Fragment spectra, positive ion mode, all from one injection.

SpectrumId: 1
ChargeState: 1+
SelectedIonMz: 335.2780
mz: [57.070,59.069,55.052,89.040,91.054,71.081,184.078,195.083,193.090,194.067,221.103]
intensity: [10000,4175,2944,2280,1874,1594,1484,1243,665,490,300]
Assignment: Likely formula C18H38O5 ([M+H]+, ion C18H39O5+). Likely class: Organooxygen compounds. A better scan would help confirm this. Retention 2.4 min.
Chance of each structure for C18H38O5 [M+H]+: 2-[2-[2-(2-decoxyethoxy)ethoxy]ethoxy]ethanol, CCCCCCCCCCOCCOCCOCCOCCO, p=42% | 2-[2-[2-[2-(3-methylnonoxy)ethoxy]ethoxy]ethoxy]ethanol, CCCCCCC(C)CCOCCOCCOCCOCCO, p=5% | not listed, p=53%

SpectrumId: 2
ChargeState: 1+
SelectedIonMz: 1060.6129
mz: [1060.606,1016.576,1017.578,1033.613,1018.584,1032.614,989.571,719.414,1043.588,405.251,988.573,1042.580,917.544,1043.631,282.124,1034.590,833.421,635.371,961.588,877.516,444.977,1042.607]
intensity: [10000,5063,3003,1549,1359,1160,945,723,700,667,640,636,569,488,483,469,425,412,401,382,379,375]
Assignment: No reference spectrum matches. Formula: undetermined. Neutral losses: NH3 to 1043.588, CO to 1032.614. Retention 2.3 min.

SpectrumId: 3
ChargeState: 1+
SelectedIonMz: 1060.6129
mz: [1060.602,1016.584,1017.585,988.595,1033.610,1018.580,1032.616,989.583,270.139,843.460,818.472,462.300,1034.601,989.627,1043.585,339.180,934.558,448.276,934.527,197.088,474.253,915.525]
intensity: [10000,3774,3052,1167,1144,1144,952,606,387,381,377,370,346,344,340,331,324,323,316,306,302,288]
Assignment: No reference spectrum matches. Formula: undetermined. Neutral losses: HCN to 1033.610, CO to 1032.616. Retention 2.5 min.

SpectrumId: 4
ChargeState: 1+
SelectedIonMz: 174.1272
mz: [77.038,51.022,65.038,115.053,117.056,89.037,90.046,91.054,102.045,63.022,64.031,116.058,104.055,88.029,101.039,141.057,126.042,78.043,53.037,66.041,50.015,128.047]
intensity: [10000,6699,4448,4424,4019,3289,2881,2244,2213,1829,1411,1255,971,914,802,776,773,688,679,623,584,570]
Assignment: Fragments: 115.053 C9H7+, 91.054 C7H7+, 89.037 C7H5+, 77.038 C6H5+, 65.038 C5H5+, 51.022 C4H3+. [M+H]+ of C12H15N; best candidate, uncertain: 2,2,4-Trimethyl-1,2-dihydroquinoline, CC1=CC(C)(C)Nc2ccccc21. Retention 2.5 min.
Chance of each structure for C12H15N [M+H]+: 2,2,4-Trimethyl-1,2-dihydroquinoline, CC1=CC(C)(C)Nc2ccccc21, p=55% | not listed, p=45%

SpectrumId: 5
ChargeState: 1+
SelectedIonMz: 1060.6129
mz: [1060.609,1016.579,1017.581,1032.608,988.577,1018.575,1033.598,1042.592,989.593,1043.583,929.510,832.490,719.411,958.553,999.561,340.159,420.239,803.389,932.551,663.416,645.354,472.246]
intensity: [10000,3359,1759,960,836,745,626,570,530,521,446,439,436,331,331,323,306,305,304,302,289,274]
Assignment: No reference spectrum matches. Formula: undetermined. Neutral losses: NH3 to 1043.583, HCN to 1033.598. Retention 2.4 min.

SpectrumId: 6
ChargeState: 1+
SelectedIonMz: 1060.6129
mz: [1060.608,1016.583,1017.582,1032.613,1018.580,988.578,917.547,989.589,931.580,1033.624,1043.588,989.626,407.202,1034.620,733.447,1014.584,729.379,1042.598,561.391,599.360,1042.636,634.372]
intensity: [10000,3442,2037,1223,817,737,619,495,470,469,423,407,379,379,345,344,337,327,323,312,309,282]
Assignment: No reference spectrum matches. Formula: undetermined. Neutral losses: NH3 to 1043.588, CO to 1032.613. Retention 2.5 min.

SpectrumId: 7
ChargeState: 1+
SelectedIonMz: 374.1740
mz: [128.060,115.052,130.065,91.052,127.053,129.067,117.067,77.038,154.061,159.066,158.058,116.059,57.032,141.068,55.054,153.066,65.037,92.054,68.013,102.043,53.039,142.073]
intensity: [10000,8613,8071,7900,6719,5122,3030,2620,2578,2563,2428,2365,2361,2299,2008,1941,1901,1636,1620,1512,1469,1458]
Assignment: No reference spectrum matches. Formula: undetermined. Low-mass fragments fit 130.065 C9H8N+, 68.013 C3H2NO+, 57.032 C3H5O+, 55.054 C4H7+, 53.039 C4H5+. Commonly read as 130.065 (indole methylene), though other structures fit. Retention 2.4 min.

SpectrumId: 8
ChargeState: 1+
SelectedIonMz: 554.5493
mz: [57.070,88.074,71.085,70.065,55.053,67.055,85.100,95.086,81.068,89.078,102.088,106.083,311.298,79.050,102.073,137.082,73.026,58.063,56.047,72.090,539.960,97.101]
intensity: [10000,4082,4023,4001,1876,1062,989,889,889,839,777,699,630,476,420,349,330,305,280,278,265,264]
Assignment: Main product ions: 71.085 C5H11+, 67.055 C5H7+, 57.070 C4H9+, 55.053 C4H7+. Ion formula probably C35H72NO3+. Retention 2.5 min.

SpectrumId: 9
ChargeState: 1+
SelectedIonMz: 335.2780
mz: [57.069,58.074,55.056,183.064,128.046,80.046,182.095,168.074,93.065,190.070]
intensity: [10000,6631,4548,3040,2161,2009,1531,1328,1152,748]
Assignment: Ion formula probably C18H39O5+. A better scan would help confirm this. Retention 2.4 min.

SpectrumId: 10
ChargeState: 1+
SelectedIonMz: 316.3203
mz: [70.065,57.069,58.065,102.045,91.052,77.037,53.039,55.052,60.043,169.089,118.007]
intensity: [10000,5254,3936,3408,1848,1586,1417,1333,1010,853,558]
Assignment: Peaks explained: 70.065 C4H8N+, 57.069 C4H9+. Likely formula C19H41NO2 ([M+H]+, ion C19H42NO2+). Retention 2.4 min.

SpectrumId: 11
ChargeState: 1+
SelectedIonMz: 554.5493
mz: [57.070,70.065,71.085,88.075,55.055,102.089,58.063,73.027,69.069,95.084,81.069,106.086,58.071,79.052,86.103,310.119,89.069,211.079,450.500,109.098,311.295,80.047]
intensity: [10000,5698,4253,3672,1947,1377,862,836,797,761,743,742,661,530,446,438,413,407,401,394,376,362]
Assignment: Peaks explained: 95.084 C7H11+, 73.027 C3H5O2+, 71.085 C5H11+, 69.069 C5H9+, 57.070 C4H9+, 55.055 C4H7+. Ion formula probably C35H72NO3+. Retention 2.4 min.

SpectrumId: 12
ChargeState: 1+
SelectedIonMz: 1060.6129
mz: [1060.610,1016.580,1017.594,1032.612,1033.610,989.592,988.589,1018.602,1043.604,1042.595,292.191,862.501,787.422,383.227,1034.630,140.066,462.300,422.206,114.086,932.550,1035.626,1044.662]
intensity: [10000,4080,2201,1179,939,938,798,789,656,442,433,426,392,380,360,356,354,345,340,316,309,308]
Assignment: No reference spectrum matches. Formula: undetermined. Neutral losses: CO to 1032.612, C2H2O to 1018.602. Retention 2.5 min.

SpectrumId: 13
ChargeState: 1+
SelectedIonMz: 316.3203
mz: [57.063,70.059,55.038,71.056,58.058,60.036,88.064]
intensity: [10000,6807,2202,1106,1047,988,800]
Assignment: The ion is C19H42NO2+. A better scan would help confirm this. Some main peaks are unassigned, so the spectrum may be mixed. Retention 2.4 min.

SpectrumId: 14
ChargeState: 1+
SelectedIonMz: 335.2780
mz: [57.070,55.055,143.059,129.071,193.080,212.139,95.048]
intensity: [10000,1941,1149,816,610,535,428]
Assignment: Main product ions: 95.048 C6H7O+, 57.070 C4H9+, 55.055 C4H7+. Ion formula probably C18H39O5+. Retention 2.4 min.

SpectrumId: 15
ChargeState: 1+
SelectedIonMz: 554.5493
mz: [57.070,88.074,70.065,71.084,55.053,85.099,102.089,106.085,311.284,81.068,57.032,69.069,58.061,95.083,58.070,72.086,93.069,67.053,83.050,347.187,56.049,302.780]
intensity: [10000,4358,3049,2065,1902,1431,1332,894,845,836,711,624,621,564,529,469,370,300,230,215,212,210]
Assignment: Peaks explained: 85.099 C6H13+, 71.084 C5H11+, 69.069 C5H9+, 57.070 C4H9+, 55.053 C4H7+. Ion formula probably C35H72NO3+. Retention 2.5 min.

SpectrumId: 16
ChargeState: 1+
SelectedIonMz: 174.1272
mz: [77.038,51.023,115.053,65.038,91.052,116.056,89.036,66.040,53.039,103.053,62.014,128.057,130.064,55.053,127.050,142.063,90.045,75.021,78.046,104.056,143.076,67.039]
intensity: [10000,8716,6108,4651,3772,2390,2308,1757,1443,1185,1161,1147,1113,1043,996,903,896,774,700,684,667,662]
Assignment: Main product ions: 115.053 C9H7+, 77.038 C6H5+, 51.023 C4H3+. [M+H]+ of C12H15N; best candidate, uncertain: 2,2,4-Trimethyl-1,2-dihydroquinoline, CC1=CC(C)(C)Nc2ccccc21. Retention 2.5 min.
Chance of each structure for C12H15N [M+H]+: 2,2,4-Trimethyl-1,2-dihydroquinoline, CC1=CC(C)(C)Nc2ccccc21, p=55% | not listed, p=45%

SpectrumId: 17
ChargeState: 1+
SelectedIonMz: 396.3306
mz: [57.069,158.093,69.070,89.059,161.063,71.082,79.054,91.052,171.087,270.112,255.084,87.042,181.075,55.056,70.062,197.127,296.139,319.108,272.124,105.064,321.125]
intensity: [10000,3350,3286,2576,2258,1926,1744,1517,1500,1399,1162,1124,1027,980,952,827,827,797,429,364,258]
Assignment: Likely formula C20H42O6 ([M+NH4]+, ion C20H46NO6+). Likely class: Organooxygen compounds. A better scan would help confirm this. Retention 2.4 min.

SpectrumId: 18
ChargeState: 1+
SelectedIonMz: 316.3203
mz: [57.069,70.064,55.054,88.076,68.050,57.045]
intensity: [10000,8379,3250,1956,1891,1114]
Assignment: Peaks explained: 88.076 C4H10NO+, 70.064 C4H8N+, 57.069 C4H9+, 55.054 C4H7+. [M+H]+ of C19H41NO2; a weak lead is 2-[2-hydroxyethyl(pentadecyl)amino]ethanol, CCCCCCCCCCCCCCCN(CCO)CCO or something close to it. Likely class: Organonitrogen compounds. Retention 2.3 min.
Chance of each structure for C19H41NO2 [M+H]+: 2-[2-hydroxyethyl(pentadecyl)amino]ethanol, CCCCCCCCCCCCCCCN(CCO)CCO, p=56% | not listed, p=44%

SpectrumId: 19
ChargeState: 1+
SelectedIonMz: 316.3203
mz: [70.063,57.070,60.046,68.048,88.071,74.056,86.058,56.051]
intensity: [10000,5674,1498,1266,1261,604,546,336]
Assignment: Assigned ions: 70.063 C4H8N+, 68.048 C4H6N+, 57.070 C4H9+. [M+H]+ of C19H41NO2; a weak lead is 2-[2-hydroxyethyl(pentadecyl)amino]ethanol, CCCCCCCCCCCCCCCN(CCO)CCO or something close to it. Likely class: Organonitrogen compounds. Retention 2.4 min.
Chance of each structure for C19H41NO2 [M+H]+: 2-[2-hydroxyethyl(pentadecyl)amino]ethanol, CCCCCCCCCCCCCCCN(CCO)CCO, p=54% | not listed, p=46%

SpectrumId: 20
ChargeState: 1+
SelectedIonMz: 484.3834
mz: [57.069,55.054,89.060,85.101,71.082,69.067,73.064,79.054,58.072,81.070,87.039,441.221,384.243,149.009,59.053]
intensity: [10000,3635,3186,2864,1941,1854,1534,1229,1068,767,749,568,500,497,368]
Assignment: Fragment formulas: 57.069 C4H9+, 55.054 C4H7+. Likely formula C24H50O8 ([M+NH4]+, ion C24H54NO8+). Likely class: Organooxygen compounds. Retention 2.4 min.
Chance of each structure for C24H50O8 [M+NH4]+: CCCCCCCCCCOCCOCCOCCOCCOCCOCCOCCO, p=50% | CC(C)CCCCCCCOCCOCCOCCOCCOCCOCCOCCO, p=5% | CCCCCCCCOCCOCCOCCOCCOCCOCCOCCOCC, p=4% | not listed, p=41%

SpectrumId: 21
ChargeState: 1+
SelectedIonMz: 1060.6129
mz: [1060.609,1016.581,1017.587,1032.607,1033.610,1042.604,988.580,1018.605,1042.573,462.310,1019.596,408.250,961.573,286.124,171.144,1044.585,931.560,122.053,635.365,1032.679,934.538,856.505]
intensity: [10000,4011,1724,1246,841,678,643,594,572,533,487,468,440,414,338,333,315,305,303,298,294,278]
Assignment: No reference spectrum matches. Formula: undetermined. Neutral losses: H2O to 1042.604, C2H2O to 1018.605. Retention 2.5 min.

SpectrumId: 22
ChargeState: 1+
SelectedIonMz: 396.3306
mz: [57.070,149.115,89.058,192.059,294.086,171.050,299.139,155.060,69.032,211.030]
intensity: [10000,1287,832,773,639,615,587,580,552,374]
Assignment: Likely formula C20H42O6 ([M+NH4]+, ion C20H46NO6+). Likely class: Organooxygen compounds. A better scan would help confirm this. Retention 2.4 min.
Chance of each structure for C20H42O6 [M+NH4]+: 2-[2-[2-[2-(2-decoxyethoxy)ethoxy]ethoxy]ethoxy]ethanol, CCCCCCCCCCOCCOCCOCCOCCOCCO, p=27% | CCCCCCC(C)CCOCCOCCOCCOCCOCCO, p=4% | not listed, p=69%

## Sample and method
Source: Antarctic bacteria
Instrument: Agilent QTOF
Project: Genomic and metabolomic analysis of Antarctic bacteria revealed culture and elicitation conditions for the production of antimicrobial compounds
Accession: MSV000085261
